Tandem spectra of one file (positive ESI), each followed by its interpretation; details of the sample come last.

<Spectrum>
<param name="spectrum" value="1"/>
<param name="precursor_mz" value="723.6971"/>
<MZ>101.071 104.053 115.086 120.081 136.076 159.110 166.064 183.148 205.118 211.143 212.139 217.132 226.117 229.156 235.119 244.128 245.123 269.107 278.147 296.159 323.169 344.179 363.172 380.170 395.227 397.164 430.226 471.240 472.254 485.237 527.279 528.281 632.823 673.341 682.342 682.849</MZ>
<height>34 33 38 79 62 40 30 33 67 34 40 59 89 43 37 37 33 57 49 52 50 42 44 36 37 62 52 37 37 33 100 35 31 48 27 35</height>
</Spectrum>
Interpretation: Small ions: 115.086 C5H11N2O+, 101.071 C4H9N2O+. tR 4.6 min.

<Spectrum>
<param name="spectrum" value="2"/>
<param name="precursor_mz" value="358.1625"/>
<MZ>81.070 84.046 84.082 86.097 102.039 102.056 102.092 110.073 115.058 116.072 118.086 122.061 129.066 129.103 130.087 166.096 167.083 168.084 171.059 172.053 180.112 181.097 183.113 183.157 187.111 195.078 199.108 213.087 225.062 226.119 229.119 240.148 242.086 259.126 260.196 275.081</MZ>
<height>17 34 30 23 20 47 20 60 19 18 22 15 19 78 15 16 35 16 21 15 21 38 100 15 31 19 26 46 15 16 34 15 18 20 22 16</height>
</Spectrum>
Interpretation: Likely formula C15H25N3O8 ([M+H-H2O]+, ion C15H24N3O7+). This scan alone may not settle the call. tR 2.1 min.
Assigned peaks: 259.126 C11H19N2O5+ loss of C4H5NO2 | 229.119 C10H17N2O4+ | 226.119 C10H16N3O3+ | 213.087 C9H13N2O4+ | 199.108 C9H15N2O3+ | 195.078 C9H11N2O3+ | 187.111 C13H15O+ | 183.113 C9H15N2O2+ | 181.097 C9H13N2O2+ | 180.112 C9H14N3O+ | 167.083 C8H11N2O2+ | 130.087 C6H12NO2+ | 129.103 C6H13N2O+ | 129.066 C5H9N2O2+ | 122.061 C7H8NO+ | 118.086 C5H12NO2+ | 116.072 C5H10NO2+ | 102.092 C5H12NO+ | 102.056 C4H8NO2+ | 86.097 C5H12N+ | 84.082 C5H10N+ | 84.046 C4H6NO+ | 81.070 C6H9+

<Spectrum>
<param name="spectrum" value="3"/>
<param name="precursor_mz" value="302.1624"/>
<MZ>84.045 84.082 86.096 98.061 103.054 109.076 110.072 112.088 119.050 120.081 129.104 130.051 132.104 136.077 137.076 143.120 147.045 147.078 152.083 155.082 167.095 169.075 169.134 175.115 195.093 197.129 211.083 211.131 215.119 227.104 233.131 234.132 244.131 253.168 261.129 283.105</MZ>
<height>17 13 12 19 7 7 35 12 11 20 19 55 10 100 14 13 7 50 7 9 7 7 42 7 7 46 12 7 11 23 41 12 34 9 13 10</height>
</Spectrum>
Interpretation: Small ions: 132.104 C6H14NO2+, 86.096 C5H12N+, 84.082 C5H10N+, 84.045 C4H6NO+. Commonly read as 84.045 (glutamate or glutamine fragment), though other structures fit. tR 2.8 min.

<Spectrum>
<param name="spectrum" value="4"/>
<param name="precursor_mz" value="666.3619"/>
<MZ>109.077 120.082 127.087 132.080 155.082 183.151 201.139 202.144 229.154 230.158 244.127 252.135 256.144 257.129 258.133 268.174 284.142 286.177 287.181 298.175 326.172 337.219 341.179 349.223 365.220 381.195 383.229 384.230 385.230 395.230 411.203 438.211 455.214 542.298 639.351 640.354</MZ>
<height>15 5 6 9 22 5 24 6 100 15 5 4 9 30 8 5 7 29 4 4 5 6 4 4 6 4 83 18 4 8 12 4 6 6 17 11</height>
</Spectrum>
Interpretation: Likely formula C34H47N7O7 ([M+H]+, ion C34H48N7O7+). tR 4.7 min.
Assigned peaks: 639.351 C33H47N6O7+ loss of HCN | 257.129 C15H17N2O2+ | 256.144 C15H18N3O+ | 252.135 C12H18N3O3+ | 229.154 C11H21N2O3+ | 201.139 C13H17N2+ | 183.151 C10H19N2O+ | 155.082 C7H11N2O2+ | 132.080 C9H10N+ | 127.087 C6H11N2O+ | 120.082 C8H10N+ | 109.077 C6H9N2+

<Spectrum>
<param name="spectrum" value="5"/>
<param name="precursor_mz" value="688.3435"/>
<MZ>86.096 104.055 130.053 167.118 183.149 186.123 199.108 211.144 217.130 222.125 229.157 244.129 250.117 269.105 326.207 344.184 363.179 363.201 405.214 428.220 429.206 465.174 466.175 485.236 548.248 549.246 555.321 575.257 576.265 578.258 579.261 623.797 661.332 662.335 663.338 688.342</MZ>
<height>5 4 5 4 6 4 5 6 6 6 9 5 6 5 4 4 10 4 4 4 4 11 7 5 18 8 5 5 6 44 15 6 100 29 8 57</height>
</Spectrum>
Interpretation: Likely formula C34H47N7O7 ([M+Na]+, ion C34H47N7NaO7+). Another ion of the same compound would help confirm this. tR 4.7 min.
Assigned peaks: 688.342 precursor | 661.332 C33H46N6NaO7+ loss of HCN | 86.096 C5H12N+

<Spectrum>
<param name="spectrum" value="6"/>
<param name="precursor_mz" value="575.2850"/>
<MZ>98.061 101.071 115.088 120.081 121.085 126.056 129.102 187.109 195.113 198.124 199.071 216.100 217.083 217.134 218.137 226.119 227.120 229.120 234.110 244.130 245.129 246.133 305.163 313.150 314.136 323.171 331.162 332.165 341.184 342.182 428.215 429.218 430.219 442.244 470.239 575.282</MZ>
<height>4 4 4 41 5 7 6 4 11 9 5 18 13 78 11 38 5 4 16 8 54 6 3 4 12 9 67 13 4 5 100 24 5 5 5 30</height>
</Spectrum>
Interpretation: Likely NC(=O)CCC(NC(=O)C1CCCN1C(=O)C1CCCN1C(=O)C(N)Cc1ccccc1)C(=O)NC(CO)C(=O)O or a close isomer (C27H38N6O8, [M+H]+). Class: Polypeptides. tR 2.5 min.
Structure candidates for C27H38N6O8 [M+H]+, most likely first: NC(=O)CCC(NC(=O)C1CCCN1C(=O)C1CCCN1C(=O)C(N)Cc1ccccc1)C(=O)NC(CO)C(=O)O: 0.76 | other: 0.24
Assigned peaks: 575.282 precursor | 470.239 C24H32N5O5+ | 245.129 C14H17N2O2+ | 244.130 C10H18N3O4+ | 226.119 C10H16N3O3+ | 217.134 C13H17N2O+ | 198.124 C9H16N3O2+ | 195.113 C10H15N2O2+ | 187.109 C8H15N2O3+ | 129.102 C6H13N2O+ | 126.056 C6H8NO2+ | 120.081 C8H10N+ | 115.088 C5H11N2O+ | 101.071 C4H9N2O+

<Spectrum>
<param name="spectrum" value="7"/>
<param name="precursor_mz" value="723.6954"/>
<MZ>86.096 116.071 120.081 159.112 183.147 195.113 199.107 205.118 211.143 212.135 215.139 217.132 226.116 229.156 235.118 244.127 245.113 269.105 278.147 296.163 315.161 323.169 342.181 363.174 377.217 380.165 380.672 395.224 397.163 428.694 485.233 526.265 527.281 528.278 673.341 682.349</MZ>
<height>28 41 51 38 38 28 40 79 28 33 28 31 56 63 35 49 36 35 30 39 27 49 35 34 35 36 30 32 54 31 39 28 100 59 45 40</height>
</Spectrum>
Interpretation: Small ions: 116.071 C5H10NO2+, 86.096 C5H12N+. Commonly read as 86.096 (leucine or isoleucine immonium), though other structures fit. tR 4.4 min.

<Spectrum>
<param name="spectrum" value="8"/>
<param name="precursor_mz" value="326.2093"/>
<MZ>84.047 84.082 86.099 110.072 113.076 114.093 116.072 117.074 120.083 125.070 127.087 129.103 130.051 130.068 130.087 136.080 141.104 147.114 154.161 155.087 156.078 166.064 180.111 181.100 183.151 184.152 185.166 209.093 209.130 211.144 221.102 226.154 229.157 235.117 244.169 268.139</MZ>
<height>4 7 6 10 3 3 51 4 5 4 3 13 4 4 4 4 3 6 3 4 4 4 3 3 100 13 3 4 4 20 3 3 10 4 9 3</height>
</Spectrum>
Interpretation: Likely formula C16H27N3O4 ([M+H]+, ion C16H28N3O4+). tR 2.7 min.
Assigned peaks: 229.157 C11H21N2O3+ loss of C5H7NO | 211.144 C11H19N2O2+ | 209.130 C11H17N2O2+ | 183.151 C10H19N2O+ | 155.087 C12H11+ | 147.114 C6H15N2O2+ | 130.051 C5H8NO3+ | 129.103 C6H13N2O+ | 116.072 C5H10NO2+ | 110.072 C5H8N3+ | 84.082 C5H10N+

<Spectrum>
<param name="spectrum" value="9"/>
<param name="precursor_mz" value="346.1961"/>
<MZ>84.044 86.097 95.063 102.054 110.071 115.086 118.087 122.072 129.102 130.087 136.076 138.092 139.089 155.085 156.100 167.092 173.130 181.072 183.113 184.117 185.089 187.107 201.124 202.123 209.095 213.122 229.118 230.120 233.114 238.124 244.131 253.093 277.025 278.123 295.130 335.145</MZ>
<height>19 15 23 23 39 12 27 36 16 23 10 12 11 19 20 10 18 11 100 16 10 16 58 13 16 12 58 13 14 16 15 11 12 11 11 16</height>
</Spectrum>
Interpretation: Likely formula C15H27N3O6 ([M+H]+, ion C15H28N3O6+). This scan alone may not settle the call. tR 2.0 min.
Structure candidates for C15H27N3O6 [M+H]+, most likely first: Glu-Val-Val, CC(C)C(NC(=O)C(NC(=O)C(N)CCC(=O)O)C(C)C)C(=O)O: 0.30 | other: 0.70
Assigned peaks: 244.131 C10H18N3O4+ | 233.114 C9H17N2O5+ | 229.118 C10H17N2O4+ | 213.122 C10H17N2O3+ | 202.123 C13H16NO+ | 201.124 C9H17N2O3+ | 187.107 C8H15N2O3+ | 183.113 C9H15N2O2+ | 181.072 C6H13O6+ | 173.130 C8H17N2O2+ | 167.092 C6H15O5+ | 156.100 C8H14NO2+ | 155.085 C12H11+ | 138.092 C8H12NO+ | 136.076 C8H10NO+ | 130.087 C6H12NO2+ | 129.102 C6H13N2O+ | 122.072 C6H8N3+ | 118.087 C5H12NO2+ | 115.086 C5H11N2O+ | 110.071 C5H8N3+ | 102.054 C4H8NO2+ | 86.097 C5H12N+ | 84.044 C4H6NO+

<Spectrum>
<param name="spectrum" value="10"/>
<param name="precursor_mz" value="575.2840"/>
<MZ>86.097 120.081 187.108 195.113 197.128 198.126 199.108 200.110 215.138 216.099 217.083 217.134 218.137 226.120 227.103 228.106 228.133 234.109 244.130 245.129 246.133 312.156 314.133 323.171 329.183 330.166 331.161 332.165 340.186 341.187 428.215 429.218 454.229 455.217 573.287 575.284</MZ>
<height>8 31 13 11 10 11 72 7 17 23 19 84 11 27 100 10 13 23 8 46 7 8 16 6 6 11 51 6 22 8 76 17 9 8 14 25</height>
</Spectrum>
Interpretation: Likely NC(=O)CCC(NC(=O)C1CCCN1C(=O)C1CCCN1C(=O)C(N)Cc1ccccc1)C(=O)NC(CO)C(=O)O or a close isomer (C27H38N6O8, [M+H]+). Class: Polypeptides. tR 2.3 min.
Structure candidates for C27H38N6O8 [M+H]+, most likely first: NC(=O)CCC(NC(=O)C1CCCN1C(=O)C1CCCN1C(=O)C(N)Cc1ccccc1)C(=O)NC(CO)C(=O)O: 0.71 | other: 0.29
Assigned peaks: 575.284 precursor | 312.156 C14H22N3O5+ | 245.129 C14H17N2O2+ | 244.130 C10H18N3O4+ | 234.109 C8H16N3O5+ | 226.120 C10H16N3O3+ | 217.134 C13H17N2O+ | 216.099 C8H14N3O4+ | 215.138 C10H19N2O3+ | 199.108 C9H15N2O3+ | 197.128 C10H17N2O2+ | 195.113 C10H15N2O2+ | 187.108 C8H15N2O3+ | 120.081 C8H10N+ | 86.097 C5H12N+

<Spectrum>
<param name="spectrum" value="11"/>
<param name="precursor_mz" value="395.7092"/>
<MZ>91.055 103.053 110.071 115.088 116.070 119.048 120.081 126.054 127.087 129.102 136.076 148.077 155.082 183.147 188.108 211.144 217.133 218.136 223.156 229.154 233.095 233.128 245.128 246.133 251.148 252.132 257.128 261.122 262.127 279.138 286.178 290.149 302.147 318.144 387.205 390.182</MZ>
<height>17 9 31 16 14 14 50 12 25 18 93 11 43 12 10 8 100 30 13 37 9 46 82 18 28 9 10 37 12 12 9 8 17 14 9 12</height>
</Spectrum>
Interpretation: Small ions: 116.070 C5H10NO2+, 115.088 C5H11N2O+. tR 4.0 min.

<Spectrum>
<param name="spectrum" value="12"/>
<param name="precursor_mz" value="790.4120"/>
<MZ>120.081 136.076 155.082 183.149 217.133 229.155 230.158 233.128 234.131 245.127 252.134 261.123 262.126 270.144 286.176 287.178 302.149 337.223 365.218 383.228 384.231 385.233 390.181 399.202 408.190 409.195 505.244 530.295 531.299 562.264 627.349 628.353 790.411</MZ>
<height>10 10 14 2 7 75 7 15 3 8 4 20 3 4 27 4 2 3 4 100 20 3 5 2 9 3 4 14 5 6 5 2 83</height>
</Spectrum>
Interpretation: Likely CCC(C)C(NC(=O)C1CCCN1C(=O)CNC(=O)C1CCCN1C(=O)C(Cc1ccccc1)NC(=O)C1CCCN1C(=O)C(N)Cc1ccc(O)cc1)C(=O)O or a close isomer (C41H55N7O9, [M+H]+). tR 4.0 min.
Structure candidates for C41H55N7O9 [M+H]+, most likely first: CCC(C)C(NC(=O)C1CCCN1C(=O)CNC(=O)C1CCCN1C(=O)C(Cc1ccccc1)NC(=O)C1CCCN1C(=O)C(N)Cc1ccc(O)cc1)C(=O)O: 0.73 | other: 0.27
Assigned peaks: 790.411 precursor | 261.123 C14H17N2O3+ | 252.134 C12H18N3O3+ | 233.128 C13H17N2O2+ | 229.155 C11H21N2O3+ | 217.133 C13H17N2O+ | 155.082 C7H11N2O2+ | 136.076 C8H10NO+ | 120.081 C8H10N+

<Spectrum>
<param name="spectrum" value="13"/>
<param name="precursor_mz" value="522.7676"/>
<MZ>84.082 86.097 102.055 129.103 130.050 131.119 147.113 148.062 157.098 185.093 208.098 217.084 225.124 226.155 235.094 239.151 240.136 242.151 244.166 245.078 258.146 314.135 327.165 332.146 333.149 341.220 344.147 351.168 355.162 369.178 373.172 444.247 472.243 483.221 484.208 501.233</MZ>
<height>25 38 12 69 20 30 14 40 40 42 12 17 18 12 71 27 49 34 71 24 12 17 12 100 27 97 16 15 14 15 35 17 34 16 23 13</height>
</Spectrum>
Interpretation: Small ions: 102.055 C4H8NO2+, 86.097 C5H12N+, 84.082 C5H10N+. Commonly read as 86.097 (leucine or isoleucine immonium), 84.082 (lysine or pipecolate immonium), though other structures fit. tR 2.5 min.

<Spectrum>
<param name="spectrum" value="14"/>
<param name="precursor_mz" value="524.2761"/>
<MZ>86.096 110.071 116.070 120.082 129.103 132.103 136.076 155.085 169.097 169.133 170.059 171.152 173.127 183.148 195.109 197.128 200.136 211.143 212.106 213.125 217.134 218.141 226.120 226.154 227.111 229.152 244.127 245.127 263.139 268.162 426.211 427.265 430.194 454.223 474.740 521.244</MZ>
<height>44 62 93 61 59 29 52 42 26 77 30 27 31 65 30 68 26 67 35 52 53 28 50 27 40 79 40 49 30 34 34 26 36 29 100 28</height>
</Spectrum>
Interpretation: Small ions: 116.070 C5H10NO2+, 86.096 C5H12N+. Commonly read as 86.096 (leucine or isoleucine immonium), though other structures fit. tR 4.0 min.

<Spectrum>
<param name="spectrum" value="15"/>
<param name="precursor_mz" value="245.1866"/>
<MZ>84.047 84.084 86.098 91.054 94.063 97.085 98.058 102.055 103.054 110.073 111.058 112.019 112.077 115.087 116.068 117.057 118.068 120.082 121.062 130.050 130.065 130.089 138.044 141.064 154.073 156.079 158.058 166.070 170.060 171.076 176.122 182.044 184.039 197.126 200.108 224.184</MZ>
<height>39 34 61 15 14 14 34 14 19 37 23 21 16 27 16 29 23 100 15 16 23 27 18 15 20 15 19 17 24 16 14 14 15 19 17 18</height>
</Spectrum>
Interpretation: Best ion formula, uncertain: C12H25N2O3+. This scan alone may not settle the call. tR 2.3 min.

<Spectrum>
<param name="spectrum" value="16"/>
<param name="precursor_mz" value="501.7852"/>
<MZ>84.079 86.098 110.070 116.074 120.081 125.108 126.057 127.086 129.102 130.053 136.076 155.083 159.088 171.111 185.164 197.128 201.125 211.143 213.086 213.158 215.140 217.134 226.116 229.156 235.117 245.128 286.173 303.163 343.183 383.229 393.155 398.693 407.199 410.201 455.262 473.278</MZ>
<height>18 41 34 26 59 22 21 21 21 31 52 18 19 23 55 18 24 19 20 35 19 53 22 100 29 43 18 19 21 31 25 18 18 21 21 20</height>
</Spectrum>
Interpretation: Small ions: 126.057 C6H8NO2+, 86.098 C5H12N+, 84.079 C5H10N+. Commonly read as 86.098 (leucine or isoleucine immonium), 84.079 (lysine or pipecolate immonium), though other structures fit. tR 4.3 min.

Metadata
Source given for the study: environmental samples
MS platform: maXis
Study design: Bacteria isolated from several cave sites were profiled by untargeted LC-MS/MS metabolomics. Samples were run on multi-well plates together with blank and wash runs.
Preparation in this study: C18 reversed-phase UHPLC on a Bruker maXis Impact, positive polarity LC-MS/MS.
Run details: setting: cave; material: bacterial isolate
Dataset: Cave Bacteria Metabolic Profiling
